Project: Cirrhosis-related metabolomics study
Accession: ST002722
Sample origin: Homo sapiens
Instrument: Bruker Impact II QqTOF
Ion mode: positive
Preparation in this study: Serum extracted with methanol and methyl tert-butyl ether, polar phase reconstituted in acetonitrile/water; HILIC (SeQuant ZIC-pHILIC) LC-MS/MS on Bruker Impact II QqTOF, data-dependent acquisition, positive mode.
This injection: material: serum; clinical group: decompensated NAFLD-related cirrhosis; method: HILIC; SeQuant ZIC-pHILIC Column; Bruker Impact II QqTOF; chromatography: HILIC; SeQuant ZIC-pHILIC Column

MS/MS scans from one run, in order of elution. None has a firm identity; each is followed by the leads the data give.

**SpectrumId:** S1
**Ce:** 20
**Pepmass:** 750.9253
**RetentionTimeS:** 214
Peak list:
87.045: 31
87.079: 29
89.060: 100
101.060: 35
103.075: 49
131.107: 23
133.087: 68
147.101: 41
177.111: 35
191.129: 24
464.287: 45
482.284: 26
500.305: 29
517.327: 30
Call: Low-mass fragments fit 89.060 C4H9O2+, 87.045 C4H7O2+. Commonly read as 89.060 (polyethylene glycol unit), though other structures fit. The spectrum may be mixed.

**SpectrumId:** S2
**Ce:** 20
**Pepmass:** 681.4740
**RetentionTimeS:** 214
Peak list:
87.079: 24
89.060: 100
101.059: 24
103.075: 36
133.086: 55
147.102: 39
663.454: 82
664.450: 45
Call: Ranked ion formulas (unconfirmed): C35H70ClN2O8+ (100% of fragment height). Precursor loses NH3 to 664.450. Low-mass fragments fit 89.060 C4H9O2+. Commonly read as 89.060 (polyethylene glycol unit), though other structures fit. The spectrum may be mixed.

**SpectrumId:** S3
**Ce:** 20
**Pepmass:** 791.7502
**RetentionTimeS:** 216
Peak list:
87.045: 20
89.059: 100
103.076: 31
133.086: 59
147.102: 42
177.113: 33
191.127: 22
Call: Low-mass fragments fit 89.059 C4H9O2+, 87.045 C4H7O2+. Commonly read as 89.059 (polyethylene glycol unit), though other structures fit. The spectrum may be mixed.

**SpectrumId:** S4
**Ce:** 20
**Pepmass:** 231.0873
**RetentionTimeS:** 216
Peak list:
89.039: 94 [C7H5+]
91.054: 8 [C7H7+]
93.071: 8 [C7H9+]
110.061: 39 [C6H8NO+]
116.050: 18 [C8H6N+]
117.058: 10
144.056: 9 [C8H6N3+]
145.064: 30
146.072: 13 [C8H8N3+]
152.071: 68
185.083: 100 [C10H9N4+]
186.086: 10
199.098: 10
231.088: 48 [C11H11N4O2+ precursor]
Call: [M+H]+ of C11H10N4O2; best candidate, uncertain: Hydralazine pyruvate hydrazone, CC(=NNc1nncc2ccccc12)C(=O)O. Confidence 0.69.
Structure candidates for C11H10N4O2 [M+H]+, most likely first: Hydralazine pyruvate hydrazone, CC(=NNc1nncc2ccccc12)C(=O)O, p=0.69; other, p=0.31

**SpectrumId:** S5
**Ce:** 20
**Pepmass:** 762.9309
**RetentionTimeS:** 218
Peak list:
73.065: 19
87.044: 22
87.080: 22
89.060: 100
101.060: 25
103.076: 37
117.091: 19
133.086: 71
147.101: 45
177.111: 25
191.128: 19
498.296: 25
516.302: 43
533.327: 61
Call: Low-mass fragments fit 89.060 C4H9O2+, 87.044 C4H7O2+. Commonly read as 89.060 (polyethylene glycol unit), though other structures fit. The spectrum may be mixed.

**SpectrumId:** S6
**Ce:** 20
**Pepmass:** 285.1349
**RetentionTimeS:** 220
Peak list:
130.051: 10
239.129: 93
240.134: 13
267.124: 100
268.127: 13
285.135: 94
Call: Precursor loses H2O to 267.124, CH2O2 to 239.129.

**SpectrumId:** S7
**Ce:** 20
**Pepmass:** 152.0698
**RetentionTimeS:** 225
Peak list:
100.076: 26
109.076: 29
110.060: 100 [C6H8NO+]
128.071: 29
152.071: 54 [C8H10NO2+ precursor]
Call: C8H10NO2+; most likely C8H9NO2 as [M+H]+. No structure assigned. A better scan would help confirm this. Confidence 0.72.
Structure candidates for C8H9NO2 [M+H]+, most likely first: Acetaminophen, CC(=O)Nc1ccc(O)cc1, p=0.18; 4H-azepin-5-yl acetate, CC(=O)OC1=CC=NC=CC1, p=0.03; 3-Acetamidophenol, CC(=O)Nc1cccc(O)c1, p=0.03; (3-methyl-2-pyridinyl) acetate, CC(=O)Oc1ncccc1C, p=0.03; other, p=0.73

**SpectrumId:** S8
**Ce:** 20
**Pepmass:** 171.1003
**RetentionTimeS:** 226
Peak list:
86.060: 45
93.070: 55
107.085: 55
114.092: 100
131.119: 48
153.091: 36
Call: The ion is C9H15O3+. A better scan would help confirm this. Some main peaks are unassigned, so the spectrum may be mixed.

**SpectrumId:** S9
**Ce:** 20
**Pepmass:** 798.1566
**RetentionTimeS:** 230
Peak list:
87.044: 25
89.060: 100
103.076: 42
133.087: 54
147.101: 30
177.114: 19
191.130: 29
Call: Low-mass fragments fit 89.060 C4H9O2+, 87.044 C4H7O2+. Commonly read as 89.060 (polyethylene glycol unit), though other structures fit. The spectrum may be mixed.

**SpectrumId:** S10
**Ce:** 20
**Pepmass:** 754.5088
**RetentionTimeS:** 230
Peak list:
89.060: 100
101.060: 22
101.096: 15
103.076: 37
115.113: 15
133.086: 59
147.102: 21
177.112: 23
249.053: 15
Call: Ranked ion formulas (unconfirmed): C41H72NO11+ (100% of fragment height). Low-mass fragments fit 89.060 C4H9O2+. Commonly read as 89.060 (polyethylene glycol unit), though other structures fit. The spectrum may be mixed.

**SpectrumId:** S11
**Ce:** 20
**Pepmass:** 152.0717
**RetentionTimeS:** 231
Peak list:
65.038: 25 [C5H5+]
92.051: 15 [C6H6N+]
93.033: 14 [C6H5O+ (piece *c1ccc(O)cc1)]
100.075: 22
109.076: 29
110.060: 100 [C6H8NO+]
128.072: 26
152.072: 53 [C8H10NO2+ precursor]
Call: [M+H]+ of C8H9NO2, probably Acetaminophen, CC(=O)Nc1ccc(O)cc1. Confidence 0.87.
Structure candidates for C8H9NO2 [M+H]+, most likely first: Acetaminophen, CC(=O)Nc1ccc(O)cc1, p=0.87; other, p=0.13

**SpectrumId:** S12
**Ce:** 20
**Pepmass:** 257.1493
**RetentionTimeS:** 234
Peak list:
69.070: 9 [C5H9+]
83.060: 10 [C4H7N2+]
83.086: 26 [C6H11+]
84.044: 39 [C4H6NO+]
101.072: 9 [C4H9N2O+]
111.080: 17 [C7H11O+]
128.107: 7 [C7H14NO+]
129.066: 31 [C5H9N2O2+]
130.050: 100 [C5H8NO3+]
147.077: 31 [C5H11N2O3+]
195.102: 10 [C11H15O3+]
211.097: 66 [C11H15O4+]
239.092: 61
257.147: 8 [C12H21N2O4+ precursor]
Call: C12H21N2O4+; most likely C12H20N2O4 as [M+H]+. No structure assigned. Class: Carboxylic acids and derivatives. Confidence 0.76.
Structure candidates for C12H20N2O4 [M+H]+, most likely first: N(2)-[(2E)-3-methylhex-2-enoyl]-glutamine, CCCC(C)=CC(=O)NC(CCC(N)=O)C(=O)O, p=0.07; 5-amino-2-(hept-3-enoylamino)-5-oxopentanoic acid, CCCC=CCC(=O)NC(CCC(N)=O)C(=O)O (in silico), p=0.03; other, p=0.90

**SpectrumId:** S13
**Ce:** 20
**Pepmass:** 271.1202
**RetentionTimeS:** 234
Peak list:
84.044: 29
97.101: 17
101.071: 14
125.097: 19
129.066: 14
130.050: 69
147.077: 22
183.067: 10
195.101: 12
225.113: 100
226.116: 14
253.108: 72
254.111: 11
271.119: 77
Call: Ranked ion formulas (unconfirmed): C14H15N4O2+ (83% of fragment height); C12H20N2O3P+ (86% of fragment height). Precursor loses H2O to 253.108, CH2O2 to 225.113. Low-mass fragments fit 101.071 C4H9N2O+, 97.101 C7H13+.

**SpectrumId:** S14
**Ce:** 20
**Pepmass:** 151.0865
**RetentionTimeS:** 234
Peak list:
65.038: 29 [C5H5+]
110.061: 100 [C6H8NO+]
134.059: 23 [C8H8NO+]
Call: The ion is C8H11N2O+. Confidence 1.00.

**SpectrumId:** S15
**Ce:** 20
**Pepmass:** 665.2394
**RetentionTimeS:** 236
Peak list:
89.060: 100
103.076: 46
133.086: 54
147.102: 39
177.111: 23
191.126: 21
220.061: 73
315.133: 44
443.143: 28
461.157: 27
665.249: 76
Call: Ranked ion formulas (unconfirmed): C27H41N2O17+ (100% of fragment height). Low-mass fragments fit 89.060 C4H9O2+. Commonly read as 89.060 (polyethylene glycol unit), though other structures fit.

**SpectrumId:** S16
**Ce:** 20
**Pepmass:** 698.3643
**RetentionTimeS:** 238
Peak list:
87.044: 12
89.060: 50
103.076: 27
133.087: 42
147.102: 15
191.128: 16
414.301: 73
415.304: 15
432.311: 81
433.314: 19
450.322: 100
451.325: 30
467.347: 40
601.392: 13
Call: Ranked ion formulas (unconfirmed): C31H56NO16+ (96% of fragment height). Low-mass fragments fit 89.060 C4H9O2+, 87.044 C4H7O2+. Commonly read as 89.060 (polyethylene glycol unit), though other structures fit. The spectrum may be mixed.

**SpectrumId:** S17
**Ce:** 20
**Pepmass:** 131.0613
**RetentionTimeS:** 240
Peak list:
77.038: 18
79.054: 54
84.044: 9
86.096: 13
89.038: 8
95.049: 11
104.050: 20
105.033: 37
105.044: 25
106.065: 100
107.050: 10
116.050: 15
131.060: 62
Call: Precursor loses HCN to 104.050.

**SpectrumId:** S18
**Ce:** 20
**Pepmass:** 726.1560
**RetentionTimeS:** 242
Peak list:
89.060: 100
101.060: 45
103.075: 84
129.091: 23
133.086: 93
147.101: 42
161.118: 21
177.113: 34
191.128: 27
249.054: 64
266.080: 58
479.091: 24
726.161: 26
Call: Ranked ion formulas (unconfirmed): C23H36NO25+ (100% of fragment height). Low-mass fragments fit 89.060 C4H9O2+. Commonly read as 89.060 (polyethylene glycol unit), though other structures fit. The spectrum may be mixed.

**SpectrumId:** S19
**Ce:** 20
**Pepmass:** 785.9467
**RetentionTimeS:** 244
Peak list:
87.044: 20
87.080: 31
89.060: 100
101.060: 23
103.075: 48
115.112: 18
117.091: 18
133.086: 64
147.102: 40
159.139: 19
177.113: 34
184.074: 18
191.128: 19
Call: Low-mass fragments fit 89.060 C4H9O2+, 87.044 C4H7O2+. Commonly read as 89.060 (polyethylene glycol unit), though other structures fit. The spectrum may be mixed.

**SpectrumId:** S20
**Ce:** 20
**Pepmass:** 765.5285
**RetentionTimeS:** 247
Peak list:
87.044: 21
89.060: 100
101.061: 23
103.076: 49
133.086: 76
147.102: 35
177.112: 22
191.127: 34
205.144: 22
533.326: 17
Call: Low-mass fragments fit 89.060 C4H9O2+, 87.044 C4H7O2+. Commonly read as 89.060 (polyethylene glycol unit), though other structures fit. The spectrum may be mixed.

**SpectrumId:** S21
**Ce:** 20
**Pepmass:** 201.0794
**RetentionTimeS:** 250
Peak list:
93.069: 27
183.066: 100 [C10H7N4+]
201.077: 45 [C10H9N4O+ precursor]
Call: C10H9N4O+; most likely C10H8N4O as [M+H]+. No structure assigned. A better scan would help confirm this. Confidence 0.91.
Structure candidates for C10H8N4O [M+H]+, most likely first: OCc1nnc2c3ccccc3cnn12, p=0.38; OCc1nc2c3ccccc3ncn2n1 (in silico), p=0.05; other, p=0.57

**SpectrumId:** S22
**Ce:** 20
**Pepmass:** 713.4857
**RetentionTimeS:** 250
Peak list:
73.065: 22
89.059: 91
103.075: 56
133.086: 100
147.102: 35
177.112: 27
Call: Ranked ion formulas (unconfirmed): C39H69O11+ (100% of fragment height). Low-mass fragments fit 89.059 C4H9O2+. Commonly read as 89.059 (polyethylene glycol unit), though other structures fit. The spectrum may be mixed.

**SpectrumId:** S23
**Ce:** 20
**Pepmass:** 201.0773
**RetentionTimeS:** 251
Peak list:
127.056: 21
183.067: 100 [C10H7N4+]
201.077: 62 [C10H9N4O+ precursor]
Call: C10H9N4O+; most likely C10H8N4O as [M+H]+. No structure assigned. Confidence 0.97.
Structure candidates for C10H8N4O [M+H]+, most likely first: OCc1nnc2c3ccccc3cnn12, p=0.42; OCc1nc2c3ccccc3ncn2n1 (in silico), p=0.05; other, p=0.53

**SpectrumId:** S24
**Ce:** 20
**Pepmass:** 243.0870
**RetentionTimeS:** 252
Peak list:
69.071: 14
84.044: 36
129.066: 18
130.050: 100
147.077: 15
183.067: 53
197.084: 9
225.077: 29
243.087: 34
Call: Ranked ion formulas (unconfirmed): C12H11N4O2+ (91% of fragment height). Top candidate: [M+H]+ of C12H10N4O2. Assuming C12H11N4O2+: fragments: 225.077 C12H9N4O+, 197.084 C11H9N4+, 183.067 C10H7N4+, 84.044 C4H6NO+. Precursor loses H2O to 225.077, C2H4O2 to 183.067.

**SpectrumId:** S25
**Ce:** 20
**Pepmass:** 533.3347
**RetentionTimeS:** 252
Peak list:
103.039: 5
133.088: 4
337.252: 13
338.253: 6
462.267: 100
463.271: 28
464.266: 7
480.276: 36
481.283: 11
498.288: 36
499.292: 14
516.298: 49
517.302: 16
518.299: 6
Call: Ranked ion formulas (unconfirmed): C27H49O10+ (92% of fragment height).

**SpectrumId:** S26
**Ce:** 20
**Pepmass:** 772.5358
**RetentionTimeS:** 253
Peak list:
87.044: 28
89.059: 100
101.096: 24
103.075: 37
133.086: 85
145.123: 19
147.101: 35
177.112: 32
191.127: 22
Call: Low-mass fragments fit 89.059 C4H9O2+, 87.044 C4H7O2+. Commonly read as 89.059 (polyethylene glycol unit), though other structures fit. The spectrum may be mixed.

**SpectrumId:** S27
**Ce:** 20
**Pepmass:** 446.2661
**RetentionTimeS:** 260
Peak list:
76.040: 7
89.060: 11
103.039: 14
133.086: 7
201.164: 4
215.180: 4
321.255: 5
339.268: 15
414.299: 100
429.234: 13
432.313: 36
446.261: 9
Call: Low-mass fragments fit 89.060 C4H9O2+, 76.040 C2H6NO2+.

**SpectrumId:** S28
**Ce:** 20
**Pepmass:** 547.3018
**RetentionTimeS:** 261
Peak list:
414.301: 100 [C23H44NO3S+]
415.300: 33
432.311: 60
449.340: 15 [C26H45N2O4+]
Call: C26H47N2O8S+; most likely C26H43NO8S as [M+NH4]+. No structure assigned. Confidence 0.79.
Structure candidates for C26H43NO8S [M+NH4]+, most likely first: CC(CCC(=O)NCC(=O)O)C1CCC2C3C(O)CC4CC(OS(=O)(=O)O)CCC4(C)C3CCC12C, p=0.06; glycochenodeoxycholic acid 7-sulfate, CC(CCC(=O)NCC(=O)O)C1CCC2C3C(OS(=O)(=O)O)CC4CC(O)CCC4(C)C3CCC12C, p=0.05; glycodeoxycholic acid 3-sulfate, CC(CCC(=O)NCC(=O)O)C1CCC2C3CCC4CC(OS(=O)(=O)O)CCC4(C)C3CC(O)C12C, p=0.04; other, p=0.85

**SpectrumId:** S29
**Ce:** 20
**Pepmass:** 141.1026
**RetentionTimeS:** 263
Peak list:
96.044: 100 [C5H6NO+]
124.077: 78 [C7H10NO+]
Call: Tentative composition C7H13N2O+. Possibly formed in the source. Confidence 0.76.
